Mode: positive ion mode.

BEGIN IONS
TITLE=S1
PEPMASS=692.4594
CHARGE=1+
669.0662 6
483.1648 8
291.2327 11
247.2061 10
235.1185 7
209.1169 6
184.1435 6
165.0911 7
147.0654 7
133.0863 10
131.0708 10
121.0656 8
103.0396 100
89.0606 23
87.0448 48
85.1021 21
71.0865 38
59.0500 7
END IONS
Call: Tentatively CCCCCCCCCc1ccc(OCCOCCOCCOCCOCCOCCOCCOCCOCCOCC(=O)O)cc1 or a related isomer (C35H62O12, [M+NH4]+). Observed at 970 s.
Chance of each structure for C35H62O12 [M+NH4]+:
  CCCCCCCCCc1ccc(OCCOCCOCCOCCOCCOCCOCCOCCOCCOCC(=O)O)cc1 (42%)
  CCC(C)CCC(CC)c1ccc(OCCOCCOCCOCCOCCOCCOCCOCCOCCOCC(=O)O)cc1 (6%)
  something else (52%)
Peaks:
  59.0500 = C3H7O+
  71.0865 = C5H11+
  85.1021 = C6H13+
  87.0448 = C4H7O2+
  89.0606 = C4H9O2+
  103.0396 = C4H7O3+
  121.0656 = C8H9O+
  131.0708 = C6H11O3+
  133.0863 = C6H13O3+
  147.0654 = C6H11O4+
  165.0911 = C10H13O2+
  235.1185 = C10H19O6+
  247.2061 = C17H27O+
  291.2327 = C19H31O2+

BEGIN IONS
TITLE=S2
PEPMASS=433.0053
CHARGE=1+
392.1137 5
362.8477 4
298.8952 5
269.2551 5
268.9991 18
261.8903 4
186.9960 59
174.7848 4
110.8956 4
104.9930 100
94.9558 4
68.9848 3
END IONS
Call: Likely salt cluster ion: C10H15O10Na6+. Observed at 1060 s.

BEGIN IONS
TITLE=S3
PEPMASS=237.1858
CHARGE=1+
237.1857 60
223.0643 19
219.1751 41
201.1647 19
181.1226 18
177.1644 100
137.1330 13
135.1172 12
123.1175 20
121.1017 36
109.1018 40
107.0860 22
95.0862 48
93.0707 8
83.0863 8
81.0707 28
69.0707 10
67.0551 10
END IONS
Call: C15H25O2+; most likely C15H24O2 as [M+H]+. No structure assigned. Observed at 879 s.
Peaks:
  67.0551 = C5H7+ loss of C10H18O2
  69.0707 = C5H9+ loss of C10H16O2
  81.0707 = C6H9+ loss of C9H16O2
  83.0863 = C6H11+ loss of C9H14O2
  93.0707 = C7H9+ loss of C8H16O2
  95.0862 = C7H11+ loss of C8H14O2
  107.0860 = C8H11+ loss of C7H14O2
  109.1018 = C8H13+ loss of C7H12O2
  121.1017 = C9H13+ loss of C6H12O2
  123.1175 = C9H15+ loss of C6H10O2
  135.1172 = C10H15+ loss of C5H10O2
  137.1330 = C10H17+ loss of C5H8O2
  177.1644 = C13H21+ loss of C2H4O2
  181.1226 = C11H17O2+ loss of C4H8
  201.1647 = C15H21+ loss of 2 H2O
  219.1751 = C15H23O+ loss of H2O
  237.1857 = precursor

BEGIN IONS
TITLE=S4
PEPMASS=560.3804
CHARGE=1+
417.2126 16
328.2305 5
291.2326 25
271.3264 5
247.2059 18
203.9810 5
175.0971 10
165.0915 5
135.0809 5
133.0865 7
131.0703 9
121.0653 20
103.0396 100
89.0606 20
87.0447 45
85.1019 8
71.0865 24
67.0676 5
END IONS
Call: Tentatively CCCCCCCCCc1ccc(OCCOCCOCCOCCOCCOCCOCC(=O)O)cc1 or a related isomer (C29H50O9, [M+NH4]+). Observed at 970 s.
Chance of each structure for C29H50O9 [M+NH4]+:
  CCCCCCCCCc1ccc(OCCOCCOCCOCCOCCOCCOCC(=O)O)cc1 (36%)
  CCC(C)CCC(CC)c1ccc(OCCOCCOCCOCCOCCOCCOCC(=O)O)cc1 (8%)
  something else (56%)
Peaks:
  71.0865 = C5H11+
  85.1019 = C6H13+
  87.0447 = C4H7O2+
  89.0606 = C4H9O2+
  103.0396 = C4H7O3+
  121.0653 = C8H9O+
  131.0703 = C6H11O3+
  133.0865 = C6H13O3+
  135.0809 = C9H11O+
  165.0915 = C10H13O2+
  175.0971 = C8H15O4+
  247.2059 = C17H27O+
  291.2326 = C19H31O2+
  417.2126 = C20H33O9+ loss of C9H21N

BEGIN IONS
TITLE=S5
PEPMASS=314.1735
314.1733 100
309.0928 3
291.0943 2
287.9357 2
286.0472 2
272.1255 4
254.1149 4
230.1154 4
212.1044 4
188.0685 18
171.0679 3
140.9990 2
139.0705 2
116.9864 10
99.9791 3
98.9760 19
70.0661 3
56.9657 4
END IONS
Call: Ion formula C17H25NNaO3+; adduct and structure open. Another ion of the same compound would help confirm this. Observed at 833 s.

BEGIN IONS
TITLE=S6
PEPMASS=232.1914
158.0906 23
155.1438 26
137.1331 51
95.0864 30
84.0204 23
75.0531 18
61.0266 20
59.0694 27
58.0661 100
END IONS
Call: Ion formula C12H26NO3+; adduct and structure open. Observed at 834 s.
Chance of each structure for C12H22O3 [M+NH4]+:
  CCCCCCC1CC(OC(C)=O)CO1 (25%)
  something else (75%)
Peaks:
  58.0661 = C3H8N+ loss of C9H18O3
  95.0864 = C7H11+ loss of C5H15NO3
  137.1331 = C10H17+ loss of C2H9NO3
  155.1438 = C10H19O+ loss of C2H7NO2

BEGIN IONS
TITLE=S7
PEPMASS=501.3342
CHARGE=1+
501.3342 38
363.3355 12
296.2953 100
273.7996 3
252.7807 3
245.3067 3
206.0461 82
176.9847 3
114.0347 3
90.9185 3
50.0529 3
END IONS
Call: Ranked ion formulas (unconfirmed): C29H45N2O5+ 0.19. Observed at 971 s.

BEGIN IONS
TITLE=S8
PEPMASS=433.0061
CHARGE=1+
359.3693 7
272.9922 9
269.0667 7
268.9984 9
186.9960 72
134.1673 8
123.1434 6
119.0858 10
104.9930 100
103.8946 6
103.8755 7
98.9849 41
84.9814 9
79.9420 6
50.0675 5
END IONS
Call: Likely salt cluster ion: C10H15O10Na6+. Observed at 842 s.

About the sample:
Source: Pseudomonas monteilii
MS platform: Q Exactive
Preparation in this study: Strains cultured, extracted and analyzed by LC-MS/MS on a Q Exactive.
Strain: AAU-SR45B
Study: Tiny Earth JGI strains Batch 1
Tags: Tiny Earth, JGI, Antibiotic Discovery
Repository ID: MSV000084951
